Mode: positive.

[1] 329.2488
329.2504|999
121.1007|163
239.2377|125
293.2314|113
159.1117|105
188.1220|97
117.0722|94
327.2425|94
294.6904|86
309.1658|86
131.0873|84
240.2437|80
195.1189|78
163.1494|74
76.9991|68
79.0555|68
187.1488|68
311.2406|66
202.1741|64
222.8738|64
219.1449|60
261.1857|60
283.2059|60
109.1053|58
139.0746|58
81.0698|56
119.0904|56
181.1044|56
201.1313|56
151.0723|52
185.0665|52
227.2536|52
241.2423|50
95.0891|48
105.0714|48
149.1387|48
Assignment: Ion formula C22H33O2+; adduct and structure open. Retention time: 387 s.

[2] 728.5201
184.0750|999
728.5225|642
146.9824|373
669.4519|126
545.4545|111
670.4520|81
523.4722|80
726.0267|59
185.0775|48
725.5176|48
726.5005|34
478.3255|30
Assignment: Tentative composition C38H76NNaO8P+. Likely class: Glycerophospholipids. Retention time: 387 s.
Peak formulas, by exact mass: 146.9824 C2H5NaO4P+; 669.4519 C35H67NaO8P+ (loss of C3H9N); 728.5225 precursor

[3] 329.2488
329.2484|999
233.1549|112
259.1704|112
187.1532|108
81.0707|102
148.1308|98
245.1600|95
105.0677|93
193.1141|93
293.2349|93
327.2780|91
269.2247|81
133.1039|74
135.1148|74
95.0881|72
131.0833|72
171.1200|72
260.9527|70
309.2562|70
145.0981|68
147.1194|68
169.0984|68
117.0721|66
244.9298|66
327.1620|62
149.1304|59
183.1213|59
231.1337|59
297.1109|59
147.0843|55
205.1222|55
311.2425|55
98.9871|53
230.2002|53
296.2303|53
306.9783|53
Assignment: Ion formula C22H33O2+; adduct and structure open. Retention time: 388 s.

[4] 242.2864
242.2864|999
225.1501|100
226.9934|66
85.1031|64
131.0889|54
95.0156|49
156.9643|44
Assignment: Tentative composition C16H36N+. This scan alone may not settle the call. Retention time: 389 s.

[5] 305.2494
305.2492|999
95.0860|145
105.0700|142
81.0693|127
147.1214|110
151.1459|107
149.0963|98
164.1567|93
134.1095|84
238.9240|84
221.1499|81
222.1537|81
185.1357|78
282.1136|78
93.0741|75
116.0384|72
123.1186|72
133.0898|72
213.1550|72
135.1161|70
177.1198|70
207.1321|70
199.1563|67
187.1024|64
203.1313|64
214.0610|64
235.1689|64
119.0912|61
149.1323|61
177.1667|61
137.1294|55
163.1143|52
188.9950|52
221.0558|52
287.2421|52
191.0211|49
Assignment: Ion formula C20H33O2+; adduct and structure open. Retention time: 392 s.

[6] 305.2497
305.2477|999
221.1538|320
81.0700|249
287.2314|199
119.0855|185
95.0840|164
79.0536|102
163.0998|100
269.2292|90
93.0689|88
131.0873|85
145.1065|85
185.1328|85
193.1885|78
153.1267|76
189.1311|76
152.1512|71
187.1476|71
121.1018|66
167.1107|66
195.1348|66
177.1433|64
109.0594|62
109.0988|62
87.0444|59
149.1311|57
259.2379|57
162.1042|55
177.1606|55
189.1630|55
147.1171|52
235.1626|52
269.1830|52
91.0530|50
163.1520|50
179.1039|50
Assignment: Tentative composition C20H33O2+. Retention time: 393 s.

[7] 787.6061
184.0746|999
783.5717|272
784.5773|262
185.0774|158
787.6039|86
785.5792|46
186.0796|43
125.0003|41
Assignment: Tentative composition C44H85NO8P+. The selected precursor is its M+1 isotope peak. Retention time: 394 s.

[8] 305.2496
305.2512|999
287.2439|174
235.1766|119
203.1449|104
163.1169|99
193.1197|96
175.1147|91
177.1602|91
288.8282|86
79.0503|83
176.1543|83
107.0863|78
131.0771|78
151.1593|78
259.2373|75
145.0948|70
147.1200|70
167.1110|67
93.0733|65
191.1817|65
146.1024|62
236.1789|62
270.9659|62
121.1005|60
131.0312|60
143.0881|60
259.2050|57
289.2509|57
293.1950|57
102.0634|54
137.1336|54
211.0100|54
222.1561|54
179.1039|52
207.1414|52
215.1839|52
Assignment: Tentative composition C20H33O2+. Retention time: 395 s.

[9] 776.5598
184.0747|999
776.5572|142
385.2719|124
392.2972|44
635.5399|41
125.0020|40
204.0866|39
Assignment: Tentative composition C45H79NO7P+. Retention time: 400 s.
Peak formulas, by exact mass: 184.0747 C5H15NO4P+; 385.2719 C18H42O6P+; 392.2972 C27H38NO+; 776.5572 precursor

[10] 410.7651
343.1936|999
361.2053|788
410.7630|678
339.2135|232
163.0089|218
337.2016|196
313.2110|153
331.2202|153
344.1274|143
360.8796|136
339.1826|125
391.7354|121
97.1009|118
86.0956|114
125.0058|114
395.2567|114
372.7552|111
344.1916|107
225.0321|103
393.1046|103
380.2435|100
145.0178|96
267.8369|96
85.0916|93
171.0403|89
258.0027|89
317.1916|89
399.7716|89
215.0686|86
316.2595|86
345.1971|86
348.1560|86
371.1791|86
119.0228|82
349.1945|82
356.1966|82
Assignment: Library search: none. No confident formula. Fragments with one fitting formula: 171.0403 C6H7N2O4+, 97.1009 C7H13+, 86.0956 C5H12N+. Retention time: 401 s.

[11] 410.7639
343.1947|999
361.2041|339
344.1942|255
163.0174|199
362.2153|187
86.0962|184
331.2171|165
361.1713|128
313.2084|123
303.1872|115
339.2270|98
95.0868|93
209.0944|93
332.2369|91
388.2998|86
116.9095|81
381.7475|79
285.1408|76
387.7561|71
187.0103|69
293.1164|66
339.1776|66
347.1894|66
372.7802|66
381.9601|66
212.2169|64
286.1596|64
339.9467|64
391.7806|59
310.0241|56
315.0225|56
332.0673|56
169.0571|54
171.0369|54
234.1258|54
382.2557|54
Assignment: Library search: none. No confident formula. Fragments with one fitting formula: 95.0868 C7H11+, 86.0962 C5H12N+. Retention time: 404 s.

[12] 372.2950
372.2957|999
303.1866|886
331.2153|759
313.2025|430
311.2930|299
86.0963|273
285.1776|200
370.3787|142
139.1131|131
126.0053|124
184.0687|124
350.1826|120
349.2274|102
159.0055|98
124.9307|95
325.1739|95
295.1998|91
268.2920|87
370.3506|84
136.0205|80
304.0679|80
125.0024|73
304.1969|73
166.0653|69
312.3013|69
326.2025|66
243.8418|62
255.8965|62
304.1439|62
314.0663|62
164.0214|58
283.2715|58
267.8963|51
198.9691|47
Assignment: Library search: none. No confident formula. Fragments with one fitting formula: 139.1131 C9H15O+, 86.0963 C5H12N+. Retention time: 406 s.

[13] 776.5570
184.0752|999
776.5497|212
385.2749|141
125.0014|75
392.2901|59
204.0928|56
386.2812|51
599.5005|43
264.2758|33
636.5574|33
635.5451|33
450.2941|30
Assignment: Tentative composition C45H79NO7P+. Retention time: 406 s.
Peak formulas, by exact mass: 125.0014 C2H6O4P+

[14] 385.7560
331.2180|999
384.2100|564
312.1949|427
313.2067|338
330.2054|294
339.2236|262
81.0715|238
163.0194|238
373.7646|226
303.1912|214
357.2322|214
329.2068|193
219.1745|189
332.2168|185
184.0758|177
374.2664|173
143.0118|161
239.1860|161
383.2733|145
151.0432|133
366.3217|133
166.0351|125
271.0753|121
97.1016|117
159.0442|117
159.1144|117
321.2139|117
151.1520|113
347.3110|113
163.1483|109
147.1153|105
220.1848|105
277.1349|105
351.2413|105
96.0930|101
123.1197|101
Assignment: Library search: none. No confident formula. Fragments with one fitting formula: 163.1483 C12H19+, 97.1016 C7H13+. Retention time: 412 s.

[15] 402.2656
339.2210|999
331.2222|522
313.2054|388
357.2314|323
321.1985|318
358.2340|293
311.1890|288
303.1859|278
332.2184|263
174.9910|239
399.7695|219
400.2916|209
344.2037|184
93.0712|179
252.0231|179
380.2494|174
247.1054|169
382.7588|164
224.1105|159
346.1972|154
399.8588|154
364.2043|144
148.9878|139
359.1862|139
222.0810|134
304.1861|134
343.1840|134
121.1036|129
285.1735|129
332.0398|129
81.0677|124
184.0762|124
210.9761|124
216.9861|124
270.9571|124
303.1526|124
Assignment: Tentative composition C24H36NO4+. Much of the strong signal is not assigned to this ion. Retention time: 412 s.

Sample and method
Species: Mus musculus
Mass spectrometer: maXis
Material: fetal brain
Treatment: poly I:C, no Streptococcus
Data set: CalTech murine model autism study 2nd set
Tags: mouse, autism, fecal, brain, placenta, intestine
